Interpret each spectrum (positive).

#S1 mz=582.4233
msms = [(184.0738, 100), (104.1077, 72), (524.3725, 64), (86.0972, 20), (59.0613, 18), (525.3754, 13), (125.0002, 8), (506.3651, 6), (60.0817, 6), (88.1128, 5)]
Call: By mass alone: 104.1077 C5H14NO+, 88.1128 C5H14N+, 86.0972 C5H12N+, 60.0817 C3H10N+, 59.0613 C2H7N2+. Commonly read as 104.1077 (choline), though other structures fit. RT 334 s.

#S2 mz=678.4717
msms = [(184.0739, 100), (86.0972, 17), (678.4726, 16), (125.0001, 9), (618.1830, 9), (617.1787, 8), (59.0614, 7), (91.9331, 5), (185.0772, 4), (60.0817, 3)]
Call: Likely formula C35H68NO9P ([M+H]+, ion C35H69NO9P+). Likely class: Glycerophospholipids. Confidence 0.80. RT 337 s.
Peaks: 86.0972: C5H12N+; 125.0001: C2H6O4P+; 678.4726: precursor

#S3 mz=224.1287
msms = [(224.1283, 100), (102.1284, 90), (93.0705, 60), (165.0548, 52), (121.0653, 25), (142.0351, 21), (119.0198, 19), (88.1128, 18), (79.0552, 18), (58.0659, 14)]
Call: The ion is C12H18NO3+. Confidence 1.00. RT 346 s.
Peaks: 58.0659: C3H8N+ (C9H10O3 lost); 79.0552: C6H7+ (C6H11NO3 lost); 88.1128: C5H14N+ (C7H4O3 lost); 93.0705: C7H9+ (C5H9NO3 lost); 121.0653: C8H9O+ (C4H9NO2 lost); 165.0548: C9H9O3+ (C3H9N lost); 224.1283: precursor

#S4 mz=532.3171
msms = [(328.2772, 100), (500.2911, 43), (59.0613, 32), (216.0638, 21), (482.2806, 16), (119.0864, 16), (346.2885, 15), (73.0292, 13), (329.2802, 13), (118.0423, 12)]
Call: Precursor loses CH4O to 500.2911. By mass alone: 119.0864 C9H11+, 73.0292 C3H5O2+, 59.0613 C2H7N2+. Formula candidates: C32H42N3O4+ (82% of fragment height). RT 328 s.

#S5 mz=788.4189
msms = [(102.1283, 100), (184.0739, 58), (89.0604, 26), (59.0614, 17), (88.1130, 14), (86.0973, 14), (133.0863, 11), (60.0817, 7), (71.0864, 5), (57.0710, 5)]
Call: By mass alone: 102.1283 C6H16N+, 89.0604 C4H9O2+, 88.1130 C5H14N+, 86.0973 C5H12N+, 71.0864 C5H11+, 60.0817 C3H10N+, 59.0614 C2H7N2+. Commonly read as 89.0604 (polyethylene glycol unit), though other structures fit. RT 337 s.

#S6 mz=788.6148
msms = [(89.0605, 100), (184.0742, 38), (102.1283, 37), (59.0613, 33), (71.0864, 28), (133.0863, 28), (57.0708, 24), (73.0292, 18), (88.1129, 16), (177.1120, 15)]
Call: By mass alone: 102.1283 C6H16N+, 89.0605 C4H9O2+, 88.1129 C5H14N+, 73.0292 C3H5O2+, 71.0864 C5H11+, 59.0613 C2H7N2+, 57.0708 C4H9+. Commonly read as 89.0605 (polyethylene glycol unit), though other structures fit. RT 339 s.

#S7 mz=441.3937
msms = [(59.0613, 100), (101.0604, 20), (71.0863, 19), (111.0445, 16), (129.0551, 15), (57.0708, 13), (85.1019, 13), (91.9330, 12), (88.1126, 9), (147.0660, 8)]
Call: Likely formula C27H52O4 ([M+H]+, ion C27H53O4+). Much of the strong signal is not assigned to this ion. RT 328 s.

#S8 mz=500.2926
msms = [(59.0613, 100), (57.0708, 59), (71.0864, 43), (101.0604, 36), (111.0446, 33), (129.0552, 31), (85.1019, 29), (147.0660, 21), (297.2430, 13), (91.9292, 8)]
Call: By mass alone: 85.1019 C6H13+, 71.0864 C5H11+, 59.0613 C2H7N2+, 57.0708 C4H9+. RT 346 s.

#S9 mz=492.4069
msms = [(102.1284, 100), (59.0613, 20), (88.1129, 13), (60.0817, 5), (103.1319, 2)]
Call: Best ion formula, uncertain: C30H54NO4+. Confidence 0.65. RT 345 s.
Peaks: 60.0817: C3H10N+; 88.1129: C5H14N+; 102.1284: C6H16N+

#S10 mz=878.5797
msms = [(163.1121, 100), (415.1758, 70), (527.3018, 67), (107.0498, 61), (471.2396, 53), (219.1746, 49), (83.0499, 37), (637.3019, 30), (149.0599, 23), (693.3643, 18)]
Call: Likely formula C52H76O10 ([M+NH4]+, ion C52H80NO10+). Confidence 0.76. RT 337 s.
Peaks: 83.0499: C5H7O+; 107.0498: C7H7O+; 149.0599: C9H9O2+; 163.1121: C11H15O+; 219.1746: C15H23O+; 415.1758: C23H27O7+; 471.2396: C27H35O7+; 527.3018: C31H43O7+; 637.3019: C36H45O10+; 693.3643: C40H53O10+ (C12H27N lost)

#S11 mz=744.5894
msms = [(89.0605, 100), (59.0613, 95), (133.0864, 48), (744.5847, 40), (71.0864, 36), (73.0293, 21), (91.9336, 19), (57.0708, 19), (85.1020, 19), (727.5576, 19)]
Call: By mass alone: 89.0605 C4H9O2+, 85.1020 C6H13+, 73.0293 C3H5O2+, 71.0864 C5H11+, 59.0613 C2H7N2+, 57.0708 C4H9+. Commonly read as 89.0605 (polyethylene glycol unit), though other structures fit. RT 344 s.

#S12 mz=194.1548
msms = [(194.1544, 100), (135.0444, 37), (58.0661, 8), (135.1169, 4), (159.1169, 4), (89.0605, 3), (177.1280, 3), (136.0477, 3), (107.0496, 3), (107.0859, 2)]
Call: Likely formula C12H19NO ([M+H]+, ion C12H20NO+). RT 345 s.

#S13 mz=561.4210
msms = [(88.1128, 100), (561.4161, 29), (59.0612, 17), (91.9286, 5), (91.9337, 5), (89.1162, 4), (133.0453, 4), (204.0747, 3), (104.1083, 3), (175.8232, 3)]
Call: By mass alone: 88.1128 C5H14N+, 59.0612 C2H7N2+. RT 344 s.

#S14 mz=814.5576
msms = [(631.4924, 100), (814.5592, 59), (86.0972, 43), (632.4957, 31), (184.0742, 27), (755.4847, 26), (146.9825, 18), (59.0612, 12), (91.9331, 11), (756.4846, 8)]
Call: Likely the lipid PC 34:1;O2 (C42H82NO10P, [M+Na]+). Confidence 0.79. RT 334 s.
Peaks: 86.0972: C5H12N+; 146.9825: C2H5NaO4P+; 755.4847: C39H73NaO10P+ (C3H9N lost); 756.4846: C38H72NNaO10P+ (C4H10 lost); 814.5592: precursor

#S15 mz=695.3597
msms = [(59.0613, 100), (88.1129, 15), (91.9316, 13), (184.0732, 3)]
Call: By mass alone: 88.1129 C5H14N+, 59.0613 C2H7N2+. RT 339 s.

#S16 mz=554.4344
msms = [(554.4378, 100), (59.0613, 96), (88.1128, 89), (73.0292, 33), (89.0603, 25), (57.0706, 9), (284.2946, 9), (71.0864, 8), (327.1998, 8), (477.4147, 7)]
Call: By mass alone: 89.0603 C4H9O2+, 88.1128 C5H14N+, 73.0292 C3H5O2+, 71.0864 C5H11+, 59.0613 C2H7N2+, 57.0706 C4H9+. Commonly read as 89.0603 (polyethylene glycol unit), though other structures fit. RT 343 s.

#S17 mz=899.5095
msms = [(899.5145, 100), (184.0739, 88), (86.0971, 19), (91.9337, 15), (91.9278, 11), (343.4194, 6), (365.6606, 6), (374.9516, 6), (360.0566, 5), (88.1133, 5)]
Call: By mass alone: 88.1133 C5H14N+, 86.0971 C5H12N+. RT 338 s.

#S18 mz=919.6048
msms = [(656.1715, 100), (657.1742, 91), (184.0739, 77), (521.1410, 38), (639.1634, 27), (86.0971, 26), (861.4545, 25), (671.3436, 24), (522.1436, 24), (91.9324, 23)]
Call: By mass alone: 86.0971 C5H12N+. RT 336 s.

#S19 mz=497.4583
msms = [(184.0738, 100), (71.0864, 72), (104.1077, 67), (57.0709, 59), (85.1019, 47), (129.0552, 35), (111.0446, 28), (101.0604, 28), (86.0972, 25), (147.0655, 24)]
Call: By mass alone: 104.1077 C5H14NO+, 86.0972 C5H12N+, 85.1019 C6H13+, 71.0864 C5H11+, 57.0709 C4H9+. Commonly read as 104.1077 (choline), though other structures fit. RT 344 s.

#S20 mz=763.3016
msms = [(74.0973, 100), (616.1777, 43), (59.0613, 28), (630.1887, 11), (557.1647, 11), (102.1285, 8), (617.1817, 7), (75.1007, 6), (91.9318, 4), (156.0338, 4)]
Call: By mass alone: 102.1285 C6H16N+, 74.0973 C4H12N+, 59.0613 C2H7N2+. RT 331 s.

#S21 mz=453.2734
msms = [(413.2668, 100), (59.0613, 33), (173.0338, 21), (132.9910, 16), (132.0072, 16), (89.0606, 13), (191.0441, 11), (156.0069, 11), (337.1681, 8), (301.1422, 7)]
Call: By mass alone: 89.0606 C4H9O2+, 59.0613 C2H7N2+. RT 333 s.

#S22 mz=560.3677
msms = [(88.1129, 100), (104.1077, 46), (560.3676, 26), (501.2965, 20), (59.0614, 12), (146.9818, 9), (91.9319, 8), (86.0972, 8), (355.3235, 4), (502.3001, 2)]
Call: A weak lead: LPC 19:0, C27H56NO7P, [M+Na]+. Confidence 0.59. RT 337 s.
Peaks: 86.0972: C5H12N+; 88.1129: C5H14N+; 104.1077: C5H14NO+; 146.9818: C2H5NaO4P+; 501.2965: C24H47NaO7P+ (C3H9N lost); 560.3676: precursor

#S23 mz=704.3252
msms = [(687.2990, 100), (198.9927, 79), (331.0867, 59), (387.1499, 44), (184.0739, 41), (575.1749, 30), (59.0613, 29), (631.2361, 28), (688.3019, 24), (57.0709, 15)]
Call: Precursor loses NH3 to 687.2990. By mass alone: 59.0613 C2H7N2+, 57.0709 C4H9+. Formula candidates: C32H54N3O10S2+ (97% of fragment height). RT 335 s.

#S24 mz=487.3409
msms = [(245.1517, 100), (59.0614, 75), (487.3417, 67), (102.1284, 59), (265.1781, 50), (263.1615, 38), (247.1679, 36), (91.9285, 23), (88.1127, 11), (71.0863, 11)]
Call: By mass alone: 102.1284 C6H16N+, 88.1127 C5H14N+, 71.0863 C5H11+, 59.0614 C2H7N2+. RT 336 s.

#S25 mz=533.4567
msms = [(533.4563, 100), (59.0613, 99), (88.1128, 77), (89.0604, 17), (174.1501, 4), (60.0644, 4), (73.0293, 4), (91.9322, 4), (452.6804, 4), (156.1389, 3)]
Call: The ion is C32H62NaO4+. This ion alone may not settle the call. Much of the strong signal is not assigned to this ion. RT 345 s.

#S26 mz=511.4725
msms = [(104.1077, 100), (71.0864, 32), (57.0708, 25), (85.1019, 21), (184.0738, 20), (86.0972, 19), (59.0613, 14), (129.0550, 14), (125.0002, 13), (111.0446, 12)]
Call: By mass alone: 104.1077 C5H14NO+, 86.0972 C5H12N+, 85.1019 C6H13+, 71.0864 C5H11+, 59.0613 C2H7N2+, 57.0708 C4H9+. Commonly read as 104.1077 (choline), though other structures fit. RT 333 s.

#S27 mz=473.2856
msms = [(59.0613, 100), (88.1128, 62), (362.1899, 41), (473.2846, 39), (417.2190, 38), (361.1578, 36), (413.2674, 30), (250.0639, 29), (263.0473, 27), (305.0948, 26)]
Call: Precursor loses C2H4O2 to 413.2674. By mass alone: 88.1128 C5H14N+, 59.0613 C2H7N2+. RT 340 s.

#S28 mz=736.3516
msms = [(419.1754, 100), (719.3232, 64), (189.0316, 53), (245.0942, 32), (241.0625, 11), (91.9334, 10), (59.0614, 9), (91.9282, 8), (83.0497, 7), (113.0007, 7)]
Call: By mass alone: 59.0614 C2H7N2+. Formula candidates: C36H51N5NaO10+ (87% of fragment height). RT 328 s.

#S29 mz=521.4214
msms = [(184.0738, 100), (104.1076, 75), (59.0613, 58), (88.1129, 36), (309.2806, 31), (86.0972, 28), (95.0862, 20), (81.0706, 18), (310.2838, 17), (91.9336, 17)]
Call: By mass alone: 104.1076 C5H14NO+, 95.0862 C7H11+, 88.1129 C5H14N+, 86.0972 C5H12N+, 81.0706 C6H9+, 59.0613 C2H7N2+. Commonly read as 104.1076 (choline), though other structures fit. RT 337 s.

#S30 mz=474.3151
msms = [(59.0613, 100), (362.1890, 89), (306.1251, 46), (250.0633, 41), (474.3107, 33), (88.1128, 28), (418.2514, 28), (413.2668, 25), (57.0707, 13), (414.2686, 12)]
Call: Best ion formula, uncertain: C28H45NO3P+. This scan alone may not settle the call. Confidence 0.67. RT 342 s.
Structure candidates for C28H44NO3P [M+H]+, most likely first: CC(C)(C)c1ccc(OP(N)(=O)Oc2ccc(C(C)(C)C)cc2C(C)(C)C)c(C(C)(C)C)c1 (in silico) 0.11; none of these 0.89
Peaks: 57.0707: C4H9+; 88.1128: C5H14N+; 250.0633: C12H13NO3P+; 306.1251: C16H21NO3P+ (C12H24 lost); 362.1890: C20H29NO3P+ (C8H16 lost); 418.2514: C24H37NO3P+ (C4H8 lost); 474.3107: precursor

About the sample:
Species: Homo sapiens
Mass spectrometer: Q-Exactive
Study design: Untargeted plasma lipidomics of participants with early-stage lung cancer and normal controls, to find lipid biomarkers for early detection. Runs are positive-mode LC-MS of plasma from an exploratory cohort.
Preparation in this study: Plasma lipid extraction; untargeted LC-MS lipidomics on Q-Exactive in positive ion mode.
This injection: clinical group: normal control; material: plasma; method: positive mode LC-MS, Q-Exactive
Data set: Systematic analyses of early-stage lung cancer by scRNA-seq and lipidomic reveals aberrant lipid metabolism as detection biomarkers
